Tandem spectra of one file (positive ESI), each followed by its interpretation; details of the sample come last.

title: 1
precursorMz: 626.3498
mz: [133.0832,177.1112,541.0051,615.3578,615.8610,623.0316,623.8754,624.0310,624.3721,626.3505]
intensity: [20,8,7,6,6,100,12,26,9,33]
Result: Best ion formula, uncertain: C30H53NNaO11+. Another ion of the same compound would help confirm this. Much of the strong signal is not assigned to this ion. Eluted at 218 s.

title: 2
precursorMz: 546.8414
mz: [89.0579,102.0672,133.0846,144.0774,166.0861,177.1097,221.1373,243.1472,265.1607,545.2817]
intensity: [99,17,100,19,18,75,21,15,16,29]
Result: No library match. No formula scored well. Eluted at 211 s.

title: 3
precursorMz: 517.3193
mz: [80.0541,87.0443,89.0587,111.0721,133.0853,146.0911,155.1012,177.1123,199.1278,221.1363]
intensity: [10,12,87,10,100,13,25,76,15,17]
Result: Best ion formula, uncertain: C23H49O12+. Estimated probability 0.54. Eluted at 209 s.
Chance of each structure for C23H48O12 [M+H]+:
  COCCOCCOCCOCCOCCOCCOCCOCCOCCOCCOCCO, p=0.42
  not listed, p=0.58
Peak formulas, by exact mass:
  133.0853: C6H13O3+
  89.0587: C4H9O2+
  87.0443: C4H7O2+

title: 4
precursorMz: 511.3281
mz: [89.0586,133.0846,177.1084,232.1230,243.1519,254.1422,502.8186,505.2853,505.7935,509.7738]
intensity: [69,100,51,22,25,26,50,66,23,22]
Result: Best ion formula, uncertain: C28H47O8+. A better scan would help confirm this. Much of the strong signal is not assigned to this ion. Eluted at 206 s.

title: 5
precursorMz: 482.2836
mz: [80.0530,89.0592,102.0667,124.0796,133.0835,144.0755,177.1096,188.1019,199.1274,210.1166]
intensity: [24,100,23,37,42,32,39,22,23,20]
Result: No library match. No formula scored well. Low-mass fragments fit 144.0755 C5H10N3O2+, 89.0592 C4H9O2+. Commonly read as 89.0592 (polyethylene glycol unit), though other structures fit. Eluted at 224 s.

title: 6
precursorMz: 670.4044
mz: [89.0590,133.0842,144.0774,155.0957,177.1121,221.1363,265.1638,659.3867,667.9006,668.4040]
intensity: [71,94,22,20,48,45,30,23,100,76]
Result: Best ion formula, uncertain: C31H60NO14+. A better scan would help confirm this. Eluted at 222 s.

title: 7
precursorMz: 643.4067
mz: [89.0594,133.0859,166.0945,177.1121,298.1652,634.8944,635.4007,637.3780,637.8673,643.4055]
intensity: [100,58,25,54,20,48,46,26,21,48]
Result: Best ion formula, uncertain: C34H59O11+. A better scan would help confirm this. Eluted at 219 s.

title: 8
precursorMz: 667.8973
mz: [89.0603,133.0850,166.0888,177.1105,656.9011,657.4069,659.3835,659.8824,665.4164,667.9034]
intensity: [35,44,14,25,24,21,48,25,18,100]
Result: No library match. No formula scored well. Low-mass fragments fit 89.0603 C4H9O2+. Commonly read as 89.0603 (polyethylene glycol unit), though other structures fit. Eluted at 220 s.

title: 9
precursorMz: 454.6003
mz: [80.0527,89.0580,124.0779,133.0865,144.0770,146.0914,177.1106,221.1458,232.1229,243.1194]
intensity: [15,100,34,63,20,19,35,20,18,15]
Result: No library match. No formula scored well. Low-mass fragments fit 146.0914 C5H12N3O2+, 133.0865 C6H13O3+. Commonly read as 133.0865 (polyethylene glycol unit), though other structures fit. Eluted at 222 s.

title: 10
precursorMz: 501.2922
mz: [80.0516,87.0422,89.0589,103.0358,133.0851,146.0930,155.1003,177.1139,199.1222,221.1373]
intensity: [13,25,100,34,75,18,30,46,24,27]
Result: Best ion formula, uncertain: C22H45O12+. A better scan would help confirm this. Eluted at 208 s.

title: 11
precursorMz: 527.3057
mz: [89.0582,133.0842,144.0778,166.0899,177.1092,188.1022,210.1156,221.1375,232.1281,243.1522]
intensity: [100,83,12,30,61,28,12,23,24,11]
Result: Best ion formula, uncertain: C24H47O12+. A better scan would help confirm this. Much of the strong signal is not assigned to this ion. Eluted at 209 s.

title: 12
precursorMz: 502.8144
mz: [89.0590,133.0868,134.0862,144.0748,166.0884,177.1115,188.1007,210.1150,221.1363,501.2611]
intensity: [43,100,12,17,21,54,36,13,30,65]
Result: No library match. No formula scored well. Low-mass fragments fit 89.0590 C4H9O2+. Commonly read as 89.0590 (polyethylene glycol unit), though other structures fit. Eluted at 205 s.

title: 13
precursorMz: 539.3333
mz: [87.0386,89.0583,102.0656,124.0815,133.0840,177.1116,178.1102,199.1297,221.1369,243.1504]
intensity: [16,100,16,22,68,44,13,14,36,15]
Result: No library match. No formula scored well. Low-mass fragments fit 102.0656 C3H8N3O+. Eluted at 212 s.

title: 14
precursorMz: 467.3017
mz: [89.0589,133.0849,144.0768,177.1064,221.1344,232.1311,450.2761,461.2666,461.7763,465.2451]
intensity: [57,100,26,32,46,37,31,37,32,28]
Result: Best ion formula, uncertain: C26H43O7+. A better scan would help confirm this. Much of the strong signal is not assigned to this ion. Eluted at 202 s.

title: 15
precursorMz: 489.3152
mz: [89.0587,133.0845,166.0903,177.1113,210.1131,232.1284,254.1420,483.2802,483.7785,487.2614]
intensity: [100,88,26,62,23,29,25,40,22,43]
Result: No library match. No formula scored well. Low-mass fragments fit 89.0587 C4H9O2+. Commonly read as 89.0587 (polyethylene glycol unit), though other structures fit. Eluted at 204 s.

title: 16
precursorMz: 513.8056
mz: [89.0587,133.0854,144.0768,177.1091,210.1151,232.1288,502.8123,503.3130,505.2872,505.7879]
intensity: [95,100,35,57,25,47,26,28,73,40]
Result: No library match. No formula scored well. Low-mass fragments fit 89.0587 C4H9O2+. Commonly read as 89.0587 (polyethylene glycol unit), though other structures fit. Eluted at 207 s.

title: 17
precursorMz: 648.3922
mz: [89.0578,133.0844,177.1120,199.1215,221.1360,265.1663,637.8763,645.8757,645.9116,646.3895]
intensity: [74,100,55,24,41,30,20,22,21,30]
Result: Best ion formula, uncertain: C32H58NO12+. A better scan would help confirm this. Eluted at 220 s.

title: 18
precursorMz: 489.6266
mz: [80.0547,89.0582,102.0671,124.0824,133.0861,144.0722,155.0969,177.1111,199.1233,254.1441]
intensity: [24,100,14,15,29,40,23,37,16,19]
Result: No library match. No formula scored well. Low-mass fragments fit 133.0861 C6H13O3+. Commonly read as 133.0861 (polyethylene glycol unit), though other structures fit. Eluted at 225 s.

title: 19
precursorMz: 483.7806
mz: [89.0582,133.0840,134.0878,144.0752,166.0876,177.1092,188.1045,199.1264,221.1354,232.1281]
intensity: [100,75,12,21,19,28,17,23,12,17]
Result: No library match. No formula scored well. Eluted at 205 s.

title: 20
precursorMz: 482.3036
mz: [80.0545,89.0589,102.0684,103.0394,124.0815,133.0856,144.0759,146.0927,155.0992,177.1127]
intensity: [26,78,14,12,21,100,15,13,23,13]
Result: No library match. No formula scored well. Low-mass fragments fit 144.0759 C5H10N3O2+, 103.0394 C4H7O3+, 89.0589 C4H9O2+. Commonly read as 89.0589 (polyethylene glycol unit), though other structures fit. Eluted at 226 s.

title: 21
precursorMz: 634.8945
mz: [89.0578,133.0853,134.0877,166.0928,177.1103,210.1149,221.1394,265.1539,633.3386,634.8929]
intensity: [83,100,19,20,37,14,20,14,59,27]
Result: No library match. No formula scored well. Eluted at 218 s.

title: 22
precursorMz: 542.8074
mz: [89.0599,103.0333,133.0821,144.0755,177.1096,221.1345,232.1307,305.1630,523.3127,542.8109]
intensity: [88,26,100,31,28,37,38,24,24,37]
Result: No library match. No formula scored well. Low-mass fragments fit 144.0755 C5H10N3O2+, 89.0599 C4H9O2+. Commonly read as 89.0599 (polyethylene glycol unit), though other structures fit. Eluted at 211 s.

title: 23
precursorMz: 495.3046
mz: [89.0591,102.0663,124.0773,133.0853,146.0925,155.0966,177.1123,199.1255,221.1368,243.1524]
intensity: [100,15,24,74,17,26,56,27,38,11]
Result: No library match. No formula scored well. Low-mass fragments fit 89.0591 C4H9O2+. Commonly read as 89.0591 (polyethylene glycol unit), though other structures fit. Eluted at 207 s.

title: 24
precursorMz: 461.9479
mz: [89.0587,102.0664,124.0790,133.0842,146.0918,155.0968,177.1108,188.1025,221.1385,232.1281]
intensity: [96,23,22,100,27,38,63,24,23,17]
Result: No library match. No formula scored well. Low-mass fragments fit 146.0918 C5H12N3O2+, 89.0587 C4H9O2+. Commonly read as 89.0587 (polyethylene glycol unit), though other structures fit. Eluted at 223 s.

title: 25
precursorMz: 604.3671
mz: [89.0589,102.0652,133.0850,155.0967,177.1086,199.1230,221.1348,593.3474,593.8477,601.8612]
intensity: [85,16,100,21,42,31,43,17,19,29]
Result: Best ion formula, uncertain: C30H54NO11+. A better scan would help confirm this. Eluted at 216 s.

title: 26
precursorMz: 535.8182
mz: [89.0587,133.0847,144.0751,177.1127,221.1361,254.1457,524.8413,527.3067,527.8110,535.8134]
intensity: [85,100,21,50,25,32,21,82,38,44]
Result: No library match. No formula scored well. Low-mass fragments fit 89.0587 C4H9O2+. Commonly read as 89.0587 (polyethylene glycol unit), though other structures fit. Eluted at 208 s.

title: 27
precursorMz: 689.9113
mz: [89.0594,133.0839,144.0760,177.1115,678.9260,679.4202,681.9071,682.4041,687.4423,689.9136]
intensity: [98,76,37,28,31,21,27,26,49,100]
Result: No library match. No formula scored well. Low-mass fragments fit 144.0760 C5H10N3O2+, 89.0594 C4H9O2+. Commonly read as 89.0594 (polyethylene glycol unit), though other structures fit. Eluted at 223 s.

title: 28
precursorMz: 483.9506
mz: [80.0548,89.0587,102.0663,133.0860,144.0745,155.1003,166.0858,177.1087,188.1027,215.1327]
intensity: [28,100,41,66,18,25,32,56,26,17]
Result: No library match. No formula scored well. Low-mass fragments fit 133.0860 C6H13O3+, 89.0587 C4H9O2+. Commonly read as 133.0860 (polyethylene glycol unit), 89.0587 (polyethylene glycol unit), though other structures fit. Eluted at 225 s.

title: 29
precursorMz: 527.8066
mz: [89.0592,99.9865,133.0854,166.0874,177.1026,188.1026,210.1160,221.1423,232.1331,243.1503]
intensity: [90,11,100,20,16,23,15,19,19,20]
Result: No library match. No formula scored well. Low-mass fragments fit 89.0592 C4H9O2+. Commonly read as 89.0592 (polyethylene glycol unit), though other structures fit. Eluted at 210 s.

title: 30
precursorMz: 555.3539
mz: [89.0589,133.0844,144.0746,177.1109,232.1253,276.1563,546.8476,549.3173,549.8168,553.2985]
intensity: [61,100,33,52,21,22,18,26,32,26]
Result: Best ion formula, uncertain: C30H51O9+. A better scan would help confirm this. Much of the strong signal is not assigned to this ion. Eluted at 212 s.

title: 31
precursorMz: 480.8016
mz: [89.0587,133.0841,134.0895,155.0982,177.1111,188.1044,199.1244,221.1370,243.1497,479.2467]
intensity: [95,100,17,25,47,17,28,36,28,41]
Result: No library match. No formula scored well. Low-mass fragments fit 89.0587 C4H9O2+. Commonly read as 89.0587 (polyethylene glycol unit), though other structures fit. Eluted at 205 s.

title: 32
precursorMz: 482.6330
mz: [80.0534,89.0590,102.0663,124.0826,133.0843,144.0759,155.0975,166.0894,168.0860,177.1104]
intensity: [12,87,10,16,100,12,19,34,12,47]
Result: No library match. No formula scored well. Low-mass fragments fit 144.0759 C5H10N3O2+, 89.0590 C4H9O2+. Commonly read as 89.0590 (polyethylene glycol unit), though other structures fit. Eluted at 225 s.

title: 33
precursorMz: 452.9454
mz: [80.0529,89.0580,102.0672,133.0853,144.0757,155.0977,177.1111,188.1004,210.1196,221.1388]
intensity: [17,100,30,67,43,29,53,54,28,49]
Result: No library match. No formula scored well. Low-mass fragments fit 144.0757 C5H10N3O2+. Eluted at 222 s.

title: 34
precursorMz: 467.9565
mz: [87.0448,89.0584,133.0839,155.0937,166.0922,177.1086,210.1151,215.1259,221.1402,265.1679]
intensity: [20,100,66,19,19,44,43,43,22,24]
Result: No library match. No formula scored well. Low-mass fragments fit 87.0448 C4H7O2+. Eluted at 224 s.

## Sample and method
Species: Homo sapiens
Instrument: maXis impact HD
This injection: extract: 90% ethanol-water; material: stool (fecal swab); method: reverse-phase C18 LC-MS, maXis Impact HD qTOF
Data set: American Gut Phase 1 - Metabolomics
